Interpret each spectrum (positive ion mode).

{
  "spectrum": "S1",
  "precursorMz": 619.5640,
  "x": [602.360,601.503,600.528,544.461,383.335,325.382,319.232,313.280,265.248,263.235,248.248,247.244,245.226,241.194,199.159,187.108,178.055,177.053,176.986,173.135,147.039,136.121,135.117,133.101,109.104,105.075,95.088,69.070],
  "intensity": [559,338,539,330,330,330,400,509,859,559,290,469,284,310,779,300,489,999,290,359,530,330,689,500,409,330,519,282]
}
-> Fragments with one fitting formula: 135.117 C10H15+, 69.070 C5H9+. tR 6.6 min.

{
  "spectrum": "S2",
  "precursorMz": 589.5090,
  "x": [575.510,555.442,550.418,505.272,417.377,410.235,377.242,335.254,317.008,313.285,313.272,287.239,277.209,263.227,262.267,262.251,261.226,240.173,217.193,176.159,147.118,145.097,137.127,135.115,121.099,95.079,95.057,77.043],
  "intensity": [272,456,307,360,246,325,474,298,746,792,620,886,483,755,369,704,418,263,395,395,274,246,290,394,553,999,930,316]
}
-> Fragments with one fitting formula: 147.118 C11H15+, 145.097 C6H13N2O2+. tR 6.6 min.

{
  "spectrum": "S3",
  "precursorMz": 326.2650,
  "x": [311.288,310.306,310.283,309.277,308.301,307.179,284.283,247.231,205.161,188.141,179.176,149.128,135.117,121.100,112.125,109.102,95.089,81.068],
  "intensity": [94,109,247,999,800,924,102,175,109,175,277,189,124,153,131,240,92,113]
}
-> Fragments with one fitting formula: 149.128 C6H17N2O2+, 109.102 C8H13+. tR 6.8 min.

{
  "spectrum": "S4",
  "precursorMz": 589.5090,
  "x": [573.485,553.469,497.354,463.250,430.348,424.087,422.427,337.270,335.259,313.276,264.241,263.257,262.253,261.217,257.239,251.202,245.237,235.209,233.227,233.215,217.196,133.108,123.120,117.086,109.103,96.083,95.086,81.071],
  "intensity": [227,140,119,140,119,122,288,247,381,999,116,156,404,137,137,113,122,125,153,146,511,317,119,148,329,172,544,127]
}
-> Fragments with one fitting formula: 95.086 C7H11+, 81.071 C6H9+. Tentative formulas, best first: C35H65N4O3+ (score 0.22, explains 61%). tR 6.6 min.

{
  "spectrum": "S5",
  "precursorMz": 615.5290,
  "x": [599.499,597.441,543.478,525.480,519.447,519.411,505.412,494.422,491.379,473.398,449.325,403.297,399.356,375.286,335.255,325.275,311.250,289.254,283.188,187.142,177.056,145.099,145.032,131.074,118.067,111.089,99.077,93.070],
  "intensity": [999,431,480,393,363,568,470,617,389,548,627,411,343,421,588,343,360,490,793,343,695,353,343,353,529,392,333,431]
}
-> Fragments with one fitting formula: 93.070 C7H9+. tR 6.7 min.

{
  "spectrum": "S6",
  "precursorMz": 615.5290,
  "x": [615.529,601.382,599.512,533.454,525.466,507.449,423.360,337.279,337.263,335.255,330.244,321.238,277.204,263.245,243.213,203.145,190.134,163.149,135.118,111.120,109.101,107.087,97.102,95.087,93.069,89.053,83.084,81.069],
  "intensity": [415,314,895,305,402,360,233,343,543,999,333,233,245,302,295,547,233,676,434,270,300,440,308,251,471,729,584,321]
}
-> Fragments with one fitting formula: 109.101 C8H13+, 93.069 C7H9+, 81.069 C6H9+. tR 6.7 min.

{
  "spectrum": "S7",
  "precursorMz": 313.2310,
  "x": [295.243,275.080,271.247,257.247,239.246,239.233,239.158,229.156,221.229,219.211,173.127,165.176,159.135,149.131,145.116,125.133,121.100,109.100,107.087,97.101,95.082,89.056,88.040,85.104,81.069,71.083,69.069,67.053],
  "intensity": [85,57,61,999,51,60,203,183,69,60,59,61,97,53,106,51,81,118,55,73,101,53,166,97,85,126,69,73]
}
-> Fragments with one fitting formula: 97.101 C7H13+, 88.040 C3H6NO2+, 69.069 C5H9+. tR 6.7 min.

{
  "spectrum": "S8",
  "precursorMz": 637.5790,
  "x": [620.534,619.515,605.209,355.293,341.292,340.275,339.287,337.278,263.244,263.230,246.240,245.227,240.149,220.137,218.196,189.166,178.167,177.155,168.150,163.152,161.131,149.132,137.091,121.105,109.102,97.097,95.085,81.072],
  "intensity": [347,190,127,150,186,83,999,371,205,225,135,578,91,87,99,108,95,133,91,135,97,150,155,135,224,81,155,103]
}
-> Ion formula probably C40H77O5+. tR 6.6 min.

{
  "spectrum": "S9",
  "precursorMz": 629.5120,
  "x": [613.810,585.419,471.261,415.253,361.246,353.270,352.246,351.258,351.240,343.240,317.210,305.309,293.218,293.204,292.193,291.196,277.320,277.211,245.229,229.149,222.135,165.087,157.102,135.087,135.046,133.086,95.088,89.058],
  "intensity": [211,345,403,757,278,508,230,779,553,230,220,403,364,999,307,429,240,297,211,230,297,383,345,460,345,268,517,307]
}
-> Fragments with one fitting formula: 157.102 C12H13+, 133.086 C6H13O3+. Commonly read as 133.086 (polyethylene glycol unit), though other structures fit. tR 6.6 min.

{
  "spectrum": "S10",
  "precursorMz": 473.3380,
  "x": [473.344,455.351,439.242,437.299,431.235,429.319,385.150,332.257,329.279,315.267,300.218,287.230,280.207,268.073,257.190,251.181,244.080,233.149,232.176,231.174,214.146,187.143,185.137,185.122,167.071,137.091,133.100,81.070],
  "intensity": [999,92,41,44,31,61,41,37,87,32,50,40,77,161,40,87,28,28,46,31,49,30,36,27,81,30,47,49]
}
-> Fragments with one fitting formula: 81.070 C6H9+. tR 6.6 min.

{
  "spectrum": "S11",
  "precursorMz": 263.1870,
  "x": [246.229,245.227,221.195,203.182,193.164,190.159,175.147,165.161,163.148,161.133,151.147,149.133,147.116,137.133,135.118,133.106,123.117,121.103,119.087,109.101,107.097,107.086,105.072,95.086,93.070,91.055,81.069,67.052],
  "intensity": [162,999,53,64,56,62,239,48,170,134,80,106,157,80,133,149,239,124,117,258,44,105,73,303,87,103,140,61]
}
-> Not annotated. tR 6.6 min.

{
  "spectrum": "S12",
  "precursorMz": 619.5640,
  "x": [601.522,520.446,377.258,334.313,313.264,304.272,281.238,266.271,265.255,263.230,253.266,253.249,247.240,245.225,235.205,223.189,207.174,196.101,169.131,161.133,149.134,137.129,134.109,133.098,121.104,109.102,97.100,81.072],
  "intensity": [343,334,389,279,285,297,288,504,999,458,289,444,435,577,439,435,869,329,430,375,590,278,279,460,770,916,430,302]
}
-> Fragments with one fitting formula: 161.133 C12H17+, 109.102 C8H13+. tR 6.6 min.

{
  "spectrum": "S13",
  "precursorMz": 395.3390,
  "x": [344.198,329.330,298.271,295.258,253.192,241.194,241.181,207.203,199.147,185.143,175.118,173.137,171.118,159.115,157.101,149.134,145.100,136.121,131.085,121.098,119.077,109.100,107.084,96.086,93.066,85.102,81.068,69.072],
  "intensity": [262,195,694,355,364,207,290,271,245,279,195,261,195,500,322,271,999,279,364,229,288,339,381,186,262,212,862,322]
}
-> Fragments with one fitting formula: 171.118 C13H15+, 85.102 C6H13+. tR 6.7 min.

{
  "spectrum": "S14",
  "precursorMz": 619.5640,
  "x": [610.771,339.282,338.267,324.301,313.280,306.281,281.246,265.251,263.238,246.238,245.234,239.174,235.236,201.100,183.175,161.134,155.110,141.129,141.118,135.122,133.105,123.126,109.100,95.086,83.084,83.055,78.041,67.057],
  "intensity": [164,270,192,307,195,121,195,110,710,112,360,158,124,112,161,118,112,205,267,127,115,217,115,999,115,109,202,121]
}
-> Ion formula probably C38H76NaO4+. tR 6.6 min.

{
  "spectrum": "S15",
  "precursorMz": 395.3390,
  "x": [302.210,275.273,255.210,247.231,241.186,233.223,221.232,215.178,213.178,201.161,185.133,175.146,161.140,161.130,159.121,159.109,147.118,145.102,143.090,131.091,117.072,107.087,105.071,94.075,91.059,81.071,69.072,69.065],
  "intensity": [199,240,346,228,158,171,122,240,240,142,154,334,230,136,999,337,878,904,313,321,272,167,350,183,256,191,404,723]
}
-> Fragments with one fitting formula: 147.118 C11H15+, 145.102 C11H13+, 105.071 C8H9+. tR 6.7 min.

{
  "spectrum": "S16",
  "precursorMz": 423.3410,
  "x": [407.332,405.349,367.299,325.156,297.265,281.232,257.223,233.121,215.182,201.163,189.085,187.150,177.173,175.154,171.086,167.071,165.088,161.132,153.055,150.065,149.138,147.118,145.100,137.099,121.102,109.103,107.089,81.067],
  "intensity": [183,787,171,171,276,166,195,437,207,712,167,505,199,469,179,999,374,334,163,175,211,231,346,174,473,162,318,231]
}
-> Fragments with one fitting formula: 167.071 C9H11O3+, 161.132 C12H17+, 121.102 C9H13+. tR 6.7 min.

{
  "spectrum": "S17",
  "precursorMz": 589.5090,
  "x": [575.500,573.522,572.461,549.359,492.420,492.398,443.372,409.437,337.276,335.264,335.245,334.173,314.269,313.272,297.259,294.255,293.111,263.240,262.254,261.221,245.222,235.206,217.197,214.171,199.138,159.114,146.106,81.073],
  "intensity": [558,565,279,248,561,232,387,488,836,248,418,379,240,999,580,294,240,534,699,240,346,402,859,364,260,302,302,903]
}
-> Unknown. tR 6.6 min.

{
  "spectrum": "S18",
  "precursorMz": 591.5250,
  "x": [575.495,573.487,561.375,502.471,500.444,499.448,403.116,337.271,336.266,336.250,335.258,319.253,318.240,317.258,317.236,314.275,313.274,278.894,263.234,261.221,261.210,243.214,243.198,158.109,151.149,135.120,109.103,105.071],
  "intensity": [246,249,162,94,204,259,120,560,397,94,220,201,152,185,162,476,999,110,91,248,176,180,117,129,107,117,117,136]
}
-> Fragments with one fitting formula: 151.149 C11H19+. tR 6.8 min.

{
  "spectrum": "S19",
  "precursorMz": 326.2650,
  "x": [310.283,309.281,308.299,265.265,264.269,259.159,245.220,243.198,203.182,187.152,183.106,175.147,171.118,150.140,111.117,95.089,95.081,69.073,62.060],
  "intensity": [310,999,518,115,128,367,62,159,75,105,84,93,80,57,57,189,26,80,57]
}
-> Fragments with one fitting formula: 111.117 C8H15+, 62.060 C2H8NO+. tR 6.8 min.

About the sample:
Sample origin: Lecanicillium psalliotae
Instrument: Xevo TQ MS
Strain: H35
Medium: brown rice
Data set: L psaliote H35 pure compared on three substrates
Keywords: Hyperparasite fungi
